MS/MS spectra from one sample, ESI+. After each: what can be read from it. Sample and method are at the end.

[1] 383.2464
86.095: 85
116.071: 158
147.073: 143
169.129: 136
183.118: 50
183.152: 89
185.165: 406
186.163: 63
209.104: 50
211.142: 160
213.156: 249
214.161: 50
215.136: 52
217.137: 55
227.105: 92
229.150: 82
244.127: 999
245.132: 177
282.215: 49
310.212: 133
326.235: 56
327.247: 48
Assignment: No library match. No formula scored well. Fragments with one fitting formula: 116.071 C5H10NO2+, 86.095 C5H12N+. Retention 3.2 min.

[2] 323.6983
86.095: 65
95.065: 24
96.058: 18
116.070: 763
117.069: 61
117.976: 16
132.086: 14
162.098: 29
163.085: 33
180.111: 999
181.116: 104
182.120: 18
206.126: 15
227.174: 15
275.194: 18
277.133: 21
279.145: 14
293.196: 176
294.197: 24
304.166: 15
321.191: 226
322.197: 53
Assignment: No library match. No formula scored well. Fragments with one fitting formula: 116.070 C5H10NO2+, 86.095 C5H12N+. Retention 3.2 min.

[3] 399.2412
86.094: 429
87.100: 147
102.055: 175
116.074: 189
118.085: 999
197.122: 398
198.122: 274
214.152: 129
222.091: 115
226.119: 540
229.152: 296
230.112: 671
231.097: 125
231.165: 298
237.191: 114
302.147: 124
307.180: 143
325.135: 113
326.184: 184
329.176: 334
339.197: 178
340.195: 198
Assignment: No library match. No formula scored well. Precursor loses C6H10O5 to 237.191. Fragments with one fitting formula: 118.085 C5H12NO2+, 102.055 C4H8NO2+. Retention 3.2 min.

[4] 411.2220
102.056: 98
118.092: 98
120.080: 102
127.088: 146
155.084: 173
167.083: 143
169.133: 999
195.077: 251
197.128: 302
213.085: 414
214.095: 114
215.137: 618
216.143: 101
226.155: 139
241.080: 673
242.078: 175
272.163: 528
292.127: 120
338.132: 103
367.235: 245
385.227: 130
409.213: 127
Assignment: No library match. No formula scored well. Precursor loses CO2 to 367.235. Fragments with one fitting formula: 102.056 C4H8NO2+. Retention 3.2 min.

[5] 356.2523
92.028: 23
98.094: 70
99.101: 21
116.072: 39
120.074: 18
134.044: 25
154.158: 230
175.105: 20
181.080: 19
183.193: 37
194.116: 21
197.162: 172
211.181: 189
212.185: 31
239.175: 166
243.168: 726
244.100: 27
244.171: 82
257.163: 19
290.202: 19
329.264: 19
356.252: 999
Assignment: C18H34N3O4+; most likely C18H33N3O4 as [M+H]+. No structure assigned. A better scan would help confirm this. Estimated probability 0.75. Retention 3.2 min.
Annotated peaks: 116.072 C5H10NO2+; 154.158 C10H20N+; 197.162 C11H21N2O+ loss of C7H13NO3; 211.181 C12H23N2O+ loss of C6H11NO3; 239.175 C13H23N2O2+ loss of C5H11NO2; 243.168 C12H23N2O3+ loss of C6H11NO; 356.252 C18H34N3O4+ (precursor)

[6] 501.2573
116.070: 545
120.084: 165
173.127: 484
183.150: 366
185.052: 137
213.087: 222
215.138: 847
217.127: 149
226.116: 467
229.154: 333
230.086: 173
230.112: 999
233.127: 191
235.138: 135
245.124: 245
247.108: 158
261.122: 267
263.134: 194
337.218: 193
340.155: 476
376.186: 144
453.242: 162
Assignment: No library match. Formula candidates: C27H37N2O7+ 0.09. Fragments with one fitting formula: 116.070 C5H10NO2+. Retention 3.2 min.

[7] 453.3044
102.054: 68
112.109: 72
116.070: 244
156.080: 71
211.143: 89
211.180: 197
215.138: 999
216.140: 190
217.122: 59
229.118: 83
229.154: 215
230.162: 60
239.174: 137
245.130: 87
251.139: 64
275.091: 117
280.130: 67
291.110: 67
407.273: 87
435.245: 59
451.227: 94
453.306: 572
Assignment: Best ion formula, uncertain: C23H41N4O5+. A better scan would help confirm this. Estimated probability 0.77. Retention 3.3 min.
Annotated peaks: 102.054 C4H8NO2+; 116.070 C5H10NO2+; 156.080 C11H10N+; 211.143 C11H19N2O2+; 211.180 C12H23N2O+; 215.138 C10H19N2O3+; 217.122 C14H17O2+; 229.118 C10H17N2O4+; 229.154 C11H21N2O3+; 251.139 C13H19N2O3+; 280.130 C13H18N3O4+ loss of C10H23NO; 453.306 C23H41N4O5+ (precursor)

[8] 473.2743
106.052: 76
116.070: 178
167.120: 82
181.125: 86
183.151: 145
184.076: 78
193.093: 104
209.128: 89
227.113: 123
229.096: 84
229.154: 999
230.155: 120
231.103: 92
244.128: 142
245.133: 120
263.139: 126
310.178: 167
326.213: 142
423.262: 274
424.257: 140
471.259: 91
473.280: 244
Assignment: C25H37N4O5+; most likely C25H36N4O5 as [M+H]+. No structure assigned. Likely class: Polypeptides. A better scan would help confirm this. Estimated probability 0.93. Retention 3.3 min.
Ranked candidates for C25H36N4O5 [M+H]+: CCC(C)C(NC(=O)C1CCCN1C(=O)C(Cc1ccccc1)NC(=O)C1CCCN1)C(=O)O (in silico) (0.17); CC(C)CC(NC(=O)C1CCCN1C(=O)C(Cc1ccccc1)NC(=O)C1CCCN1)C(=O)O (in silico) (0.03); none of these (0.80)
Annotated peaks: 116.070 C5H10NO2+; 184.076 C12H10NO+; 193.093 C5H13N4O4+; 209.128 C11H17N2O2+; 227.113 C9H15N4O3+; 229.096 C13H13N2O2+; 229.154 C11H21N2O3+; 231.103 C14H15O3+; 244.128 C10H18N3O4+; 245.133 C19H17+; 263.139 C14H19N2O3+; 326.213 C21H28NO2+ loss of C4H9N3O3; 423.262 C21H35N4O5+ loss of C4H2; 473.280 C25H37N4O5+ (precursor)

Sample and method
Source: Staphylococcus saprophyticus
MS platform: maXis
Preparation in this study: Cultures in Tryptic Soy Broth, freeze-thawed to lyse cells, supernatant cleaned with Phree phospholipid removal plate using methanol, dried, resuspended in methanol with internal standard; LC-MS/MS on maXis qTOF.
Material: bacterial culture supernatant extract
Setting: healthy human skin isolate
Medium: Tryptic Soy Broth
Extract: methanol
Data set: Staphylococcus healthy skin isolates
Accession: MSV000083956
